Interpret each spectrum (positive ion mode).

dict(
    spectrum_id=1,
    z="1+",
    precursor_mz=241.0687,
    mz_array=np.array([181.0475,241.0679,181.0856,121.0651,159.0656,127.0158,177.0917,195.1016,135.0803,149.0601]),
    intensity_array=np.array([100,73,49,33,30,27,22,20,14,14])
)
Likely triacetin, CC(=O)OCC(COC(C)=O)OC(C)=O or a close isomer (C9H14O6, [M+Na]+). RT 1.9 min.
Annotated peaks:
  m/z 121.0651 C8H9O+
  m/z 149.0601 C9H9O2+
  m/z 159.0656 C7H11O4+
  m/z 181.0475 C7H10NaO4+
  m/z 241.0679 C9H14NaO6+ precursor
Candidates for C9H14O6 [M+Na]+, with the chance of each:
  triacetin, CC(=O)OCC(COC(C)=O)OC(C)=O: 33%
  not listed: 67%

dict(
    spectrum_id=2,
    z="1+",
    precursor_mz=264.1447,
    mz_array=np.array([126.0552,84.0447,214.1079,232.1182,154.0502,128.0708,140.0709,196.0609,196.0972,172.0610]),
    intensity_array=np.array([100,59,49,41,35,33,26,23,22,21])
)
Likely formula C11H21NO6 ([M+H]+, ion C11H22NO6+). RT 2.0 min.
Annotated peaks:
  m/z 84.0447 C4H6NO+
  m/z 126.0552 C6H8NO2+
  m/z 128.0708 C6H10NO2+
  m/z 140.0709 C7H10NO2+
  m/z 196.0972 C10H14NO3+
  m/z 214.1079 C10H16NO4+
  m/z 232.1182 C10H18NO5+

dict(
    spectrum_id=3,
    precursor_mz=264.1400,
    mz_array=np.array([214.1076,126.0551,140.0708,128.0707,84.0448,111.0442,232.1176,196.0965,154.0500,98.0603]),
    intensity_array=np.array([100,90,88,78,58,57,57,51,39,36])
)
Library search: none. Formula: undetermined. Small ions: 98.0603 C5H8NO+, 84.0448 C4H6NO+. RT 2.1 min.

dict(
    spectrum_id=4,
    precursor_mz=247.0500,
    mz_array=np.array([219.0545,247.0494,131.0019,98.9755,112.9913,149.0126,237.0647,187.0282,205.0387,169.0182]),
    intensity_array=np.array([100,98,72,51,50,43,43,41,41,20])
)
Likely calcium adduct ion: CaC9H14NO3Na+. RT 2.1 min.

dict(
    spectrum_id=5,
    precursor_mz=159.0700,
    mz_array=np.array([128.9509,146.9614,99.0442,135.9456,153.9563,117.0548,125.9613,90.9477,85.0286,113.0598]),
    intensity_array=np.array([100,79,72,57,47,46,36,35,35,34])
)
Reads as inorganic or metal-containing ion. This scan alone may not settle the call. RT 2.1 min.

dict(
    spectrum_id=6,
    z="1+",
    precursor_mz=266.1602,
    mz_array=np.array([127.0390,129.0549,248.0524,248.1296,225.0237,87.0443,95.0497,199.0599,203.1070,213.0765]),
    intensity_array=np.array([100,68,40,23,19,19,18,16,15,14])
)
Best ion formula, uncertain: C11H24NO6+. This ion alone may not settle the call. RT 2.2 min.
Annotated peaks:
  m/z 87.0443 C4H7O2+
  m/z 95.0497 C6H7O+
  m/z 127.0390 C6H7O3+
  m/z 129.0549 C6H9O3+

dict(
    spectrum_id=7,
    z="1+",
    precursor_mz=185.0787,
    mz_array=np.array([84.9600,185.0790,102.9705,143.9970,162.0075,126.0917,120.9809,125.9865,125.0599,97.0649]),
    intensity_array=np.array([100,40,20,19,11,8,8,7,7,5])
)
Best ion formula, uncertain: C7H14NaO4+. This spectrum alone may not be enough to confirm it. Much of the strong signal is not assigned to this ion. RT 2.2 min.

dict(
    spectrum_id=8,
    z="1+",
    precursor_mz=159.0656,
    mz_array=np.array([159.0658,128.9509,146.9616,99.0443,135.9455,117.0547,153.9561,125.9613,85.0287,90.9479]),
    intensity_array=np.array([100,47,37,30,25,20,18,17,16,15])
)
Likely formula C7H10O4 ([M+H]+, ion C7H11O4+). RT 2.2 min.

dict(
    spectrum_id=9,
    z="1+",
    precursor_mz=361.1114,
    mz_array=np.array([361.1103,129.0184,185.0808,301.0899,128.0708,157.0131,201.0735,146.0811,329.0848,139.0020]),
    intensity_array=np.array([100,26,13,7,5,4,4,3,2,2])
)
Likely formula C13H22O10 ([M+Na]+, ion C13H22NaO10+). This ion alone may not settle the call. RT 2.3 min.
Annotated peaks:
  m/z 129.0184 C5H5O4+
  m/z 157.0131 C6H5O5+
  m/z 185.0808 C9H13O4+
  m/z 201.0735 C7H14NaO5+
  m/z 301.0899 C11H18NaO8+
  m/z 329.0848 C12H18NaO9+
  m/z 361.1103 C13H22NaO10+ precursor

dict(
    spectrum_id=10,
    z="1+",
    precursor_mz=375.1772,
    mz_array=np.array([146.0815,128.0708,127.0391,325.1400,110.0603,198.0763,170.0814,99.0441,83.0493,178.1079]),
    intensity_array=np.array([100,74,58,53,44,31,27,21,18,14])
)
Likely formula C16H26N2O8 ([M+H]+, ion C16H27N2O8+). RT 2.3 min.
Annotated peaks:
  m/z 83.0493 C5H7O+
  m/z 99.0441 C5H7O2+
  m/z 110.0603 C6H8NO+
  m/z 127.0391 C6H7O3+
  m/z 128.0708 C6H10NO2+
  m/z 146.0815 C6H12NO3+
  m/z 170.0814 C8H12NO3+
  m/z 178.1079 C7H16NO4+
  m/z 198.0763 C9H12NO4+
  m/z 325.1400 C15H21N2O6+

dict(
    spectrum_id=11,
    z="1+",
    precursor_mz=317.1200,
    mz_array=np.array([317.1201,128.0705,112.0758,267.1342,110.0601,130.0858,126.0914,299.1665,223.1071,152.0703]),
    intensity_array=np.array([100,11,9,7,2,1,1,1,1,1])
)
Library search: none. Formula: undetermined. Small ions: 128.0705 C6H10NO2+, 112.0758 C6H10NO+, 110.0601 C6H8NO+. RT 2.3 min.

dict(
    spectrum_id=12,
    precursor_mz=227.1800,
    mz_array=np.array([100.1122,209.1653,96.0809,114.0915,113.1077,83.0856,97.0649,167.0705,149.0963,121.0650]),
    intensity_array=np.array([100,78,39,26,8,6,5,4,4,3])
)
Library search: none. Formula: undetermined. Small ions: 83.0856 C6H11+. RT 2.4 min.

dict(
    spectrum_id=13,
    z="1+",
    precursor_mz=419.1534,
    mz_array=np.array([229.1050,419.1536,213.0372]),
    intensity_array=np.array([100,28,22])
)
Likely formula C16H28O11 ([M+Na]+, ion C16H28NaO11+). RT 2.4 min.
Annotated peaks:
  m/z 213.0372 C7H10NaO6+
  m/z 229.1050 C9H18NaO5+
  m/z 419.1536 C16H28NaO11+ precursor

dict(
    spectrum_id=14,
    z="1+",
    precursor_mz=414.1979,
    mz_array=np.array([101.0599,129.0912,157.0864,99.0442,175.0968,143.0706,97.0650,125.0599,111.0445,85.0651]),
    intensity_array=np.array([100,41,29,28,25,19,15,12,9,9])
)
Likely formula C16H28O11 ([M+NH4]+, ion C16H32NO11+). RT 2.4 min.
Annotated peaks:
  m/z 85.0651 C5H9O+
  m/z 97.0650 C6H9O+
  m/z 99.0442 C5H7O2+
  m/z 101.0599 C5H9O2+
  m/z 111.0445 C6H7O2+
  m/z 125.0599 C7H9O2+
  m/z 129.0912 C7H13O2+
  m/z 143.0706 C7H11O3+
  m/z 157.0864 C8H13O3+
  m/z 175.0968 C8H15O4+

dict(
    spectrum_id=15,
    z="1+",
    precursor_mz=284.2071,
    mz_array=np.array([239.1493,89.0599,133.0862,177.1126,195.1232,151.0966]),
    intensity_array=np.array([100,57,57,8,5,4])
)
[M+NH4]+ of C12H26O6; best candidate, uncertain: 3,6,9,12,15-Pentaoxaheptadecan-1-ol, CCOCCOCCOCCOCCOCCO. RT 2.5 min.
Annotated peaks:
  m/z 89.0599 C4H9O2+
  m/z 151.0966 C6H15O4+
  m/z 195.1232 C8H19O5+
  m/z 239.1493 C10H23O6+
Candidates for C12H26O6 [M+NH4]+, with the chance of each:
  3,6,9,12,15-Pentaoxaheptadecan-1-ol, CCOCCOCCOCCOCCOCCO: 55%
  not listed: 45%

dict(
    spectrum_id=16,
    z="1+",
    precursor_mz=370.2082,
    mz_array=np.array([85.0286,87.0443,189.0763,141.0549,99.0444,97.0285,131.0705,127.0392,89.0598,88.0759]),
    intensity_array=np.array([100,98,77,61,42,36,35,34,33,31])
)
Best ion formula, uncertain: C15H32NO9+. RT 2.5 min.
Annotated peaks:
  m/z 85.0286 C4H5O2+
  m/z 87.0443 C4H7O2+
  m/z 89.0598 C4H9O2+
  m/z 97.0285 C5H5O2+
  m/z 99.0444 C5H7O2+
  m/z 127.0392 C6H7O3+
  m/z 131.0705 C6H11O3+
  m/z 141.0549 C7H9O3+
  m/z 189.0763 C8H13O5+

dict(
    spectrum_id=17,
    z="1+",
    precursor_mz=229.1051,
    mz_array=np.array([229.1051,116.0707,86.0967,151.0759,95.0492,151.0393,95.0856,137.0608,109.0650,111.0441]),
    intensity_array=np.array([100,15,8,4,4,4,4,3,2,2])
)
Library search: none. Formula: undetermined. Small ions: 111.0441 C6H7O2+, 95.0856 C7H11+, 95.0492 C6H7O+, 86.0967 C5H12N+. RT 2.5 min.

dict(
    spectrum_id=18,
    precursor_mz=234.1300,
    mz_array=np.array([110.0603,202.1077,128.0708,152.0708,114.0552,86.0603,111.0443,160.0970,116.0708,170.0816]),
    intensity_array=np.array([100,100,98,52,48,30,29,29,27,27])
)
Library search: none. Formula: undetermined. RT 2.6 min.

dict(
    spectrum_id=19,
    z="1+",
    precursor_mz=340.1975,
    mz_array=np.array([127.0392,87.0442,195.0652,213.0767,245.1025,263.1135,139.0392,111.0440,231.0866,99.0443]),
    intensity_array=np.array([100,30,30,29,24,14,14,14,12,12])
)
Likely formula C14H26O8 ([M+NH4]+, ion C14H30NO8+). RT 2.6 min.
Annotated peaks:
  m/z 87.0442 C4H7O2+
  m/z 99.0443 C5H7O2+
  m/z 111.0440 C6H7O2+
  m/z 127.0392 C6H7O3+
  m/z 139.0392 C7H7O3+
  m/z 245.1025 C11H17O6+
  m/z 263.1135 C11H19O7+

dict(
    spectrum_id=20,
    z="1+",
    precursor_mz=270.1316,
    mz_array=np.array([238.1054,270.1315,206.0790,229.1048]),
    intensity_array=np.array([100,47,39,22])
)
Best ion formula, uncertain: C11H21NNaO5+. RT 2.6 min.
Annotated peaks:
  m/z 229.1048 C9H18NaO5+
  m/z 238.1054 C10H17NNaO4+
  m/z 270.1315 C11H21NNaO5+ precursor

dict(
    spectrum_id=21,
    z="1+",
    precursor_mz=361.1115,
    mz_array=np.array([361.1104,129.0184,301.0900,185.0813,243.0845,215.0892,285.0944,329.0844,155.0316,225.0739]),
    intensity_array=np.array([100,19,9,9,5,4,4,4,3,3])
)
Likely formula C13H22O10 ([M+Na]+, ion C13H22NaO10+). This scan alone may not settle the call. RT 2.6 min.
Annotated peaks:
  m/z 129.0184 C5H5O4+
  m/z 155.0316 C5H8NaO4+
  m/z 185.0813 C9H13O4+
  m/z 215.0892 C8H16NaO5+
  m/z 225.0739 C9H14NaO5+
  m/z 243.0845 C9H16NaO6+
  m/z 285.0944 C11H18NaO7+
  m/z 301.0900 C11H18NaO8+
  m/z 329.0844 C12H18NaO9+
  m/z 361.1104 C13H22NaO10+ precursor

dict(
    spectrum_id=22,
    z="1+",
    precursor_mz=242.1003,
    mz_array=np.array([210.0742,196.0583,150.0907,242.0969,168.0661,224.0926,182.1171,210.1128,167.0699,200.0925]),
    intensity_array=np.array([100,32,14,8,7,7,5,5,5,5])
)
Best ion formula, uncertain: C9H17NNaO5+. RT 2.6 min.
Annotated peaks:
  m/z 150.0907 C9H12NO+
  m/z 167.0699 C9H11O3+
  m/z 168.0661 C8H10NO3+
  m/z 196.0583 C7H11NNaO4+
  m/z 200.0925 C9H14NO4+
  m/z 210.0742 C8H13NNaO4+

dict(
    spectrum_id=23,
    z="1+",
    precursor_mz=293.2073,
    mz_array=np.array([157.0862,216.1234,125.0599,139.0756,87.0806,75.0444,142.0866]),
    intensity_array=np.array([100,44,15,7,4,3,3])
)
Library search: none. Tentative formulas, best first: C13H29N2O5+ (94% of fragment height). Small ions: 157.0862 C8H13O3+. RT 2.6 min.

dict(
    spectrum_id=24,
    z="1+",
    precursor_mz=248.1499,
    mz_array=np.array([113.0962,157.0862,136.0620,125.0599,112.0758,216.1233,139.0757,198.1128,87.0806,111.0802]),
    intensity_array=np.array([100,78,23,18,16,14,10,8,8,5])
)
Best ion formula, uncertain: C11H22NO5+. This scan alone may not settle the call. RT 2.7 min.
Annotated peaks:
  m/z 87.0806 C5H11O+
  m/z 111.0802 C7H11O+
  m/z 112.0758 C6H10NO+
  m/z 113.0962 C7H13O+
  m/z 125.0599 C7H9O2+
  m/z 139.0757 C8H11O2+
  m/z 157.0862 C8H13O3+
  m/z 198.1128 C10H16NO3+
  m/z 216.1233 C10H18NO4+

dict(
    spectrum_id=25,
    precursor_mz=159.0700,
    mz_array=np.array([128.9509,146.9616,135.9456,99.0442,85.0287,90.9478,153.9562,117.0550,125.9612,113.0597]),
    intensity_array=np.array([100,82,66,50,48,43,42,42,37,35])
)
Reads as inorganic or metal-containing ion. This scan alone may not settle the call. RT 2.7 min.

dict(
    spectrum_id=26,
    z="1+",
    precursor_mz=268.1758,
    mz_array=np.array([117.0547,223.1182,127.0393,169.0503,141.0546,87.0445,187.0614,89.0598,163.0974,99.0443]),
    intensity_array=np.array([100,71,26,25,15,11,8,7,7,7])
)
Likely formula C11H22O6 ([M+NH4]+, ion C11H26NO6+). RT 2.8 min.
Annotated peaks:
  m/z 87.0445 C4H7O2+
  m/z 89.0598 C4H9O2+
  m/z 99.0443 C5H7O2+
  m/z 117.0547 C5H9O3+
  m/z 127.0393 C6H7O3+
  m/z 141.0546 C7H9O3+
  m/z 163.0974 C7H15O4+
  m/z 223.1182 C9H19O6+

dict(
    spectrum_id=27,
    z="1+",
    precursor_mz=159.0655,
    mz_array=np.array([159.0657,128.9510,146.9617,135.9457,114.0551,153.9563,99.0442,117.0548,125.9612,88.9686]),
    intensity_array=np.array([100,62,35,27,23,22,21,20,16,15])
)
The ion is C7H11O4+. May be an in-source fragment. Much of the strong signal is not assigned to this ion. RT 2.8 min.

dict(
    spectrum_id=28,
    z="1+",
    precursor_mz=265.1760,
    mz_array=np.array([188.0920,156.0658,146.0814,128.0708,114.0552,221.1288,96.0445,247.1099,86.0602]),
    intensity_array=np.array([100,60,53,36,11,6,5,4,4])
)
Best ion formula, uncertain: C11H25N2O5+. This ion alone may not settle the call. RT 2.8 min.
Annotated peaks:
  m/z 96.0445 C5H6NO+
  m/z 114.0552 C5H8NO2+
  m/z 128.0708 C6H10NO2+
  m/z 146.0814 C6H12NO3+
  m/z 188.0920 C8H14NO4+

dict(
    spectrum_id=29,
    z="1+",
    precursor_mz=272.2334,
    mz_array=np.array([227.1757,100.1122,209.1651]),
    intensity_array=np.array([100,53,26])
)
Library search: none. Tentative formulas, best first: C14H30N3O2+ (100% of fragment height). The first would be C14H29N3O2 as [M+H]+. Under C14H30N3O2+: fragments: 227.1757 C12H23N2O2+, 209.1651 C12H21N2O+, 100.1122 C6H14N+. Mass differences fit C2H7N to 227.1757. RT 2.9 min.

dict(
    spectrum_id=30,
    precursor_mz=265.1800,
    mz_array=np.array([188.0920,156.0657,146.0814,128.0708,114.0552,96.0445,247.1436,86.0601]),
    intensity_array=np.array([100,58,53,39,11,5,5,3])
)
Best ion formula, uncertain: C16H25O3+. This spectrum alone may not be enough to confirm it. Much of the strong signal is not assigned to this ion. RT 2.9 min.

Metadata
Source given for the study: environmental samples
Instrument: Q Exactive
Sample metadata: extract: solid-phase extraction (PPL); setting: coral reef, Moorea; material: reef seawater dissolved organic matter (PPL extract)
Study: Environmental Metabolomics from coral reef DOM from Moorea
